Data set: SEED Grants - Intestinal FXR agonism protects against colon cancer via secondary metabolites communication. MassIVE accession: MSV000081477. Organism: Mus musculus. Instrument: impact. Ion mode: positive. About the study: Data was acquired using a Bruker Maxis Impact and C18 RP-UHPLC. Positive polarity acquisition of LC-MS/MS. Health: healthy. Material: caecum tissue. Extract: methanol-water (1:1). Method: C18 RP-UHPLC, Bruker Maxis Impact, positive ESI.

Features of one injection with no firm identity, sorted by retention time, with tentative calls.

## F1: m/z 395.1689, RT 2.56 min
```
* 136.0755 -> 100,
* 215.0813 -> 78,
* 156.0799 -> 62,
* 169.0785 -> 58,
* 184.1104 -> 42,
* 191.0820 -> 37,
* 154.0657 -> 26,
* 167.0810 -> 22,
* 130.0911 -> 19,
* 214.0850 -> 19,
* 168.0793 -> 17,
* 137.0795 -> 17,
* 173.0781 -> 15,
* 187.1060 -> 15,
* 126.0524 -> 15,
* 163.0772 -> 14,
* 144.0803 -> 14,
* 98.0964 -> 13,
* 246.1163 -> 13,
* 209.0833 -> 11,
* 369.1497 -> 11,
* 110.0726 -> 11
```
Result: By mass alone: 144.0803 C10H10N+, 136.0755 C8H10NO+, 98.0964 C6H12N+.

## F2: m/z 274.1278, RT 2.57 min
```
* 170.0830 -> 100,
* 124.0757 -> 66 = C7H10NO+,
* 138.0911 -> 65 = C8H12NO+,
* 166.0871 -> 57 = C9H12NO2+,
* 184.0968 -> 50 = C9H14NO3+ (loss of C3H6O3),
* 149.1083 -> 17,
* 230.1001 -> 14,
* 120.0802 -> 14 = C8H10N+,
* 168.0799 -> 13,
* 139.0969 -> 12,
* 140.0713 -> 11 = C7H10NO2+,
* 187.0999 -> 11,
* 113.0629 -> 11,
* 195.0885 -> 10,
* 96.0848 -> 9,
* 171.0850 -> 8,
* 84.0436 -> 8 = C4H6NO+,
* 110.1103 -> 8,
* 123.0408 -> 8,
* 111.0423 -> 8,
* 150.1191 -> 8,
* 158.0592 -> 8 = C10H8NO+
```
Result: Ion formula probably C12H20NO6+.

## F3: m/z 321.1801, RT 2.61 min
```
* 146.0960 -> 100 = C10H12N+,
* 192.1014 -> 58 = C11H14NO2+,
* 120.0814 -> 18 = C8H10N+,
* 128.0725 -> 16,
* 208.0962 -> 15 = C11H14NO3+,
* 162.0887 -> 14,
* 186.0843 -> 13,
* 165.1047 -> 13,
* 139.0409 -> 13,
* 110.0602 -> 10 = C6H8NO+,
* 147.0996 -> 10,
* 247.0512 -> 10,
* 122.0602 -> 9 = C7H8NO+,
* 152.0652 -> 9,
* 175.1345 -> 9,
* 138.0913 -> 8 = C8H12NO+,
* 103.0578 -> 8,
* 82.0672 -> 8,
* 184.1147 -> 8,
* 216.0516 -> 7,
* 181.1003 -> 7 = C14H13+,
* 163.0894 -> 7
```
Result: Ion C17H25N2O4+, likely [M+H]+ of C17H24N2O4; structure open.

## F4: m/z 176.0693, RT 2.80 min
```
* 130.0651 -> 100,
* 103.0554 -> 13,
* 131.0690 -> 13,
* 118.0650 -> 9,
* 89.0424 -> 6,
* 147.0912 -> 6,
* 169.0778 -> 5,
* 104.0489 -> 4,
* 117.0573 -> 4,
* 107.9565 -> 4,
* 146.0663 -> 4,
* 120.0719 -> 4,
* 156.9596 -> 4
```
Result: Neutral losses: CH2O2 to 130.0651. By mass alone: 130.0651 C9H8N+, 118.0650 C8H8N+.

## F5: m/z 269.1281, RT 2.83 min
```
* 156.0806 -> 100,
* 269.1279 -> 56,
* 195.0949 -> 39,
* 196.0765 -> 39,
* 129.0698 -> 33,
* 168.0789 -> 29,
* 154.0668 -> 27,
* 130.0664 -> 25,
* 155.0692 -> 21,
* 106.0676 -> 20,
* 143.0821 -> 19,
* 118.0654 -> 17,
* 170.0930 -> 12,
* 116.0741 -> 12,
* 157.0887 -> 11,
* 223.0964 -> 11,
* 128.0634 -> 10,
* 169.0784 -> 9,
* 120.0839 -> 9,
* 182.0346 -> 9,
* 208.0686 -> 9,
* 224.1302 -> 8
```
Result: Ion C16H17N2O2+, likely [M+H]+ of C16H16N2O2; structure open.

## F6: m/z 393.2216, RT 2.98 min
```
* 128.1074 -> 100 = C7H14NO+,
* 273.1798 -> 62 = C13H25N2O4+,
* 216.1224 -> 51 = C10H18NO4+,
* 230.1369 -> 41,
* 309.1811 -> 37 = C16H25N2O4+ (loss of CH8O4),
* 114.0912 -> 35 = C6H12NO+,
* 227.1756 -> 26 = C12H23N2O2+,
* 136.0760 -> 23 = C8H10NO+,
* 200.1291 -> 21,
* 120.0806 -> 21 = C8H10N+,
* 162.0907 -> 20 = C10H12NO+,
* 347.1315 -> 18,
* 231.1709 -> 16 = C11H23N2O3+,
* 249.1574 -> 16,
* 129.1039 -> 15,
* 192.0497 -> 15 = C6H10NO6+,
* 258.1406 -> 14,
* 231.1422 -> 13,
* 198.1073 -> 12,
* 244.0967 -> 12,
* 86.1022 -> 12,
* 181.0622 -> 12
```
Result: Ion C17H33N2O8+, likely [M+H]+ of C17H32N2O8; structure open. A better scan would help confirm this.

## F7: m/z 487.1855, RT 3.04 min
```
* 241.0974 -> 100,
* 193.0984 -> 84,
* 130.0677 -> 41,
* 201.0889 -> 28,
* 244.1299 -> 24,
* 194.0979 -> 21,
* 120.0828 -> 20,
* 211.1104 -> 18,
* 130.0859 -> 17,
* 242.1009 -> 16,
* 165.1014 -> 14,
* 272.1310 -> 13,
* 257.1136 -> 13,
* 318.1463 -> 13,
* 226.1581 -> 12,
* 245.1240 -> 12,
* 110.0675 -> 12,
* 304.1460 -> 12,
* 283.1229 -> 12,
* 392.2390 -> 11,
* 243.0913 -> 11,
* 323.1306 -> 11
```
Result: By mass alone: 130.0859 C6H12NO2+.

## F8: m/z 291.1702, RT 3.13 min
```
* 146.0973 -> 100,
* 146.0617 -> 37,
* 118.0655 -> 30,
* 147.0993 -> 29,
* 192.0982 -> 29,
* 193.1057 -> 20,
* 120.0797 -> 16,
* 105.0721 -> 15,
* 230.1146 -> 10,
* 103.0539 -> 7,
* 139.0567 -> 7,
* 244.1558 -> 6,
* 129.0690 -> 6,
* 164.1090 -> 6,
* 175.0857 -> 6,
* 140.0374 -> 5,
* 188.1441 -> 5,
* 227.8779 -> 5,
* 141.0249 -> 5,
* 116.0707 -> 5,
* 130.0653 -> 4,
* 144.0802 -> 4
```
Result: Ion formula probably C16H23N2O3+.

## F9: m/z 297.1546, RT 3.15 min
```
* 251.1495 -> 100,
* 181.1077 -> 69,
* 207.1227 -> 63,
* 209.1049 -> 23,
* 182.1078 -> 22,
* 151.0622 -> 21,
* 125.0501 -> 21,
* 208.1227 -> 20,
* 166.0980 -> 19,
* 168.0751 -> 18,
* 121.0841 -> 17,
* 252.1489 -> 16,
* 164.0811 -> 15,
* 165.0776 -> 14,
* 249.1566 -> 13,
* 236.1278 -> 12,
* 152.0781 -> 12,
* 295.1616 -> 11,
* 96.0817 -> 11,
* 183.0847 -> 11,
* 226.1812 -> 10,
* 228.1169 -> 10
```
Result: Neutral losses: CH2O2 to 251.1495.

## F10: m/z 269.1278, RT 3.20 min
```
* 156.0803 -> 100 = C11H10N+,
* 269.1278 -> 56 = precursor,
* 155.0723 -> 37 = C11H9N+•,
* 129.0710 -> 35,
* 168.0805 -> 32 = C12H10N+,
* 223.1232 -> 17 = C15H15N2+ (loss of CH2O2),
* 154.0646 -> 15 = C11H8N+,
* 130.0658 -> 15 = C9H8N+,
* 195.0930 -> 12,
* 157.0841 -> 11,
* 196.0759 -> 10 = C13H10NO+ (loss of C3H7NO),
* 214.0873 -> 9,
* 224.1278 -> 8,
* 170.0966 -> 8 = C12H12N+ (loss of C4H5NO2),
* 152.0703 -> 6 = C8H10NO2+,
* 194.0864 -> 6,
* 196.1029 -> 5,
* 128.0628 -> 5,
* 119.0745 -> 4,
* 143.0598 -> 4 = C9H7N2+,
* 110.0658 -> 4,
* 173.1123 -> 4
```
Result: Ion C16H17N2O2+, likely [M+H]+ of C16H16N2O2; structure open.
Possible structures for C16H16N2O2 [M+H]+ (probability): Lysergic acid, CN1CC(C(=O)O)C=C2c3cccc4[nH]cc(c34)CC21 (0.08) | CN1CC2CC3(OC2=O)c2cccc4[nH]cc(c24)CC13 (0.07) | CC12CCC(=O)N1C(C=O)Cc1c2[nH]c2ccccc12 (0.03) | other (0.82)

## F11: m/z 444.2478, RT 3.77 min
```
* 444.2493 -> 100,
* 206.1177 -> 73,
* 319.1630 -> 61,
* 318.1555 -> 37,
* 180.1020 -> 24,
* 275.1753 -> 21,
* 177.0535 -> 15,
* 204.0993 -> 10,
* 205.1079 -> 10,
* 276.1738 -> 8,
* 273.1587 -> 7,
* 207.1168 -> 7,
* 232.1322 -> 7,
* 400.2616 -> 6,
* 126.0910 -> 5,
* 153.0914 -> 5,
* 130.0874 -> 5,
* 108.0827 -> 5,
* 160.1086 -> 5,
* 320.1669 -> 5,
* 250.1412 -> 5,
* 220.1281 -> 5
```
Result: By mass alone: 153.0914 C9H13O2+, 126.0910 C7H12NO+.

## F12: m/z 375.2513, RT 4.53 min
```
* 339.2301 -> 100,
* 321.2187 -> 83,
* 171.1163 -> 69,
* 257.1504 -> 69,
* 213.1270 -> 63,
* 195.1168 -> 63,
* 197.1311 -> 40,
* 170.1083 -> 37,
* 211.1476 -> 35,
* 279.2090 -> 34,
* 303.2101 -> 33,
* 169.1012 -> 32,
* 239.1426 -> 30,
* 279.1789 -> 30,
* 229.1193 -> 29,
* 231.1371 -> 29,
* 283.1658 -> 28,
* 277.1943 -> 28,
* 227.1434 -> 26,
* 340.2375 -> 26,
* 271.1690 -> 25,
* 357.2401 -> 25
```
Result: Ion formula C23H35O4+; adduct and structure open.

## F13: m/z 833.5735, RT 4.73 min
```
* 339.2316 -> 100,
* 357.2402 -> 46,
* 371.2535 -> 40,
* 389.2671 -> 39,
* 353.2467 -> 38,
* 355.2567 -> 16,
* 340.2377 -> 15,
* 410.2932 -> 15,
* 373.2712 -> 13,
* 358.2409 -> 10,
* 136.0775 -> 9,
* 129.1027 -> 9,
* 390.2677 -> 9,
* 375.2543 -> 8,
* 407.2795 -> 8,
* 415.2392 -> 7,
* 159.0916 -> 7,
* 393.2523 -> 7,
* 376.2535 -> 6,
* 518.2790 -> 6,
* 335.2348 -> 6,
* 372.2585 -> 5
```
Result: By mass alone: 159.0916 C10H11N2+, 129.1027 C6H13N2O+.

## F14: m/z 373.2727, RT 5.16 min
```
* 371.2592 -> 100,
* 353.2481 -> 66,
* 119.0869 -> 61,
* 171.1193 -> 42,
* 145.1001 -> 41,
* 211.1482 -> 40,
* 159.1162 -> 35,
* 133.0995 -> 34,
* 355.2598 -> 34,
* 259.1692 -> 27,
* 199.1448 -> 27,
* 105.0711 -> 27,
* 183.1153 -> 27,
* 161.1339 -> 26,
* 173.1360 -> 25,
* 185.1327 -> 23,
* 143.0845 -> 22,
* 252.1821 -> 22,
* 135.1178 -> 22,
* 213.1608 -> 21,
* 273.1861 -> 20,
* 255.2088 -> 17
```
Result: Ion formula C24H37O3+; adduct and structure open.

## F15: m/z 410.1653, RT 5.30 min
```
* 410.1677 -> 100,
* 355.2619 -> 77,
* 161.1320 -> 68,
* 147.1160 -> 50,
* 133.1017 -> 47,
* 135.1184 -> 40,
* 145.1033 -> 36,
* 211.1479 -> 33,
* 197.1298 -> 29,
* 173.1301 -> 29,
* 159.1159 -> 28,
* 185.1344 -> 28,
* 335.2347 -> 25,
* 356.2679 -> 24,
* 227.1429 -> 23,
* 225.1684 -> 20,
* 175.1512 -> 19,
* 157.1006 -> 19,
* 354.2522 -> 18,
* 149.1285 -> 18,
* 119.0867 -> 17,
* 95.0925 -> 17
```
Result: By mass alone: 161.1320 C12H17+, 157.1006 C12H13+, 149.1285 C6H17N2O2+, 147.1160 C11H15+.
